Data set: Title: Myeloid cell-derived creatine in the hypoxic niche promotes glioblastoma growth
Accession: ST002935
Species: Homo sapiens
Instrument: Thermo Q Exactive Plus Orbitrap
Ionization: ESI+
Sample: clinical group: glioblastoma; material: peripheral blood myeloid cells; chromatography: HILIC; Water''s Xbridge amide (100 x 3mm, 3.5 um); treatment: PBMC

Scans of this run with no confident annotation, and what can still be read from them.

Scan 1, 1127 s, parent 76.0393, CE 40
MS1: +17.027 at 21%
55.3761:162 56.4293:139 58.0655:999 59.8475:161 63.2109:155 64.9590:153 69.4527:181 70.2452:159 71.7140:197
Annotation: Ion formula probably C2H6NO2+. A better scan would help confirm this. Much of the strong signal is not assigned to this ion.

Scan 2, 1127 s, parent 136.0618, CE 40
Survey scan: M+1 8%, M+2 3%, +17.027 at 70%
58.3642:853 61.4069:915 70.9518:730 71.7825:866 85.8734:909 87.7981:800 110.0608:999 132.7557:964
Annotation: Ion formula probably C5H6N5+. Much of the strong signal is not assigned to this ion.

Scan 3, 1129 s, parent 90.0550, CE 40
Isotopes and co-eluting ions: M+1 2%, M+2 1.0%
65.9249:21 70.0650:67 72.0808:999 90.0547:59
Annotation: Ion formula probably C3H8NO2+. Much of the strong signal is not assigned to this ion.
